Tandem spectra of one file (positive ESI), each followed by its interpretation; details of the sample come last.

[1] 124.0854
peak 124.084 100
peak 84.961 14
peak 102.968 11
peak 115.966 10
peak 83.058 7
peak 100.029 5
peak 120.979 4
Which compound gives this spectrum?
Reads as inorganic or metal-containing ion. This scan alone may not settle the call. Observed at 8.6 min.

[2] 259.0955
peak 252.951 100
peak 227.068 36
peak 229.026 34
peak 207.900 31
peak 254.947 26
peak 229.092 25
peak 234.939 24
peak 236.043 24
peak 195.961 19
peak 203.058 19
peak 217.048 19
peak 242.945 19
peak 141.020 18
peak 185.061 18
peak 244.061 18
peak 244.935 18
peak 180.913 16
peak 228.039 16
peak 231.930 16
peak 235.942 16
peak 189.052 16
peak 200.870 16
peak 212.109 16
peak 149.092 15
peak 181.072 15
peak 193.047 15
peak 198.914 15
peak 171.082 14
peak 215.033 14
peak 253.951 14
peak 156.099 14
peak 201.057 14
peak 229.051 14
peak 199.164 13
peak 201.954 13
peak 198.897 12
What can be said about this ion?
Losses from the precursor: CH4O to 227.068, C3H6 to 217.048. Formula: undetermined. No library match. Observed at 8.6 min.

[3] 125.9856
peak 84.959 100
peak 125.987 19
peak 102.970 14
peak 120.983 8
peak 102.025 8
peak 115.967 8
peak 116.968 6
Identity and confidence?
Reads as calcium adduct ion (CaC3H4NO2+). Observed at 8.6 min.

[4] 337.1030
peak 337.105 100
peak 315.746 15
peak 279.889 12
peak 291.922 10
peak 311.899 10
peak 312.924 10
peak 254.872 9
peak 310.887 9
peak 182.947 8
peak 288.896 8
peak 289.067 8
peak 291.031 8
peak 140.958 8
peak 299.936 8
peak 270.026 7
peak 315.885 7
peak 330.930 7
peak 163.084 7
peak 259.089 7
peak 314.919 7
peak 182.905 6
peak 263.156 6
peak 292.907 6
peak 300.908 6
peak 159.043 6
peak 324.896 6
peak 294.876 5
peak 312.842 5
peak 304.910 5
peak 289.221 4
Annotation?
Best ion formula, uncertain: C18H18NaO5+. This scan alone may not settle the call. Observed at 8.8 min.

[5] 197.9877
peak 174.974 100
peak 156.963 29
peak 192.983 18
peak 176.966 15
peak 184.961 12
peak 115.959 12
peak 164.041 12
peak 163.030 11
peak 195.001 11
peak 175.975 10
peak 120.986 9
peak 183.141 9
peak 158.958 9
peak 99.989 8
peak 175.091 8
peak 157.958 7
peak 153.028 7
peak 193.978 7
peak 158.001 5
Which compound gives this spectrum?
Reads as inorganic or metal-containing ion. This scan alone may not settle the call. Observed at 8.8 min.

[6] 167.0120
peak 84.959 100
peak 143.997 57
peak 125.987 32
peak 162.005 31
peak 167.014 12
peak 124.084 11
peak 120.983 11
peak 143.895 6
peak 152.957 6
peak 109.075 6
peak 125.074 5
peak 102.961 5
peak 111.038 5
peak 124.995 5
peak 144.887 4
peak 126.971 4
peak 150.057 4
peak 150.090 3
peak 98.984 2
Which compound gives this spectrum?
Reads as inorganic or metal-containing ion. Observed at 8.8 min.

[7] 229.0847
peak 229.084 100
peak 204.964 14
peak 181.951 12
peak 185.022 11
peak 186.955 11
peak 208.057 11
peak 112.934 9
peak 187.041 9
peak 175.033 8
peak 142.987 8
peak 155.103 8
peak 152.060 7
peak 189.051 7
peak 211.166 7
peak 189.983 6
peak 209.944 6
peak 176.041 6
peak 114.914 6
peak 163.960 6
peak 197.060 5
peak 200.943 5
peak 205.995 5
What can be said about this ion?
Ion formula C14H13O3+; adduct and structure open. This scan alone may not settle the call. Observed at 9.1 min.

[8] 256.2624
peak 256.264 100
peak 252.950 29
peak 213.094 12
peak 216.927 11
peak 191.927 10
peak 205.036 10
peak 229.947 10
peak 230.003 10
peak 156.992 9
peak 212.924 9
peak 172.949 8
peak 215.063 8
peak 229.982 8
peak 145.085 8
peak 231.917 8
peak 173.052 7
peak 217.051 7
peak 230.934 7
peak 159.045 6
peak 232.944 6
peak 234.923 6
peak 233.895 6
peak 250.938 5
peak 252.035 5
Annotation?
Best ion formula, uncertain: C16H34NO+. This scan alone may not settle the call. Observed at 9.1 min.

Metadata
Acquired on: maXis 4G
Run type: blank
Dataset: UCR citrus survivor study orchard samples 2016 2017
Keywords: citrus, HLB, greening, leaf, orange, orchard
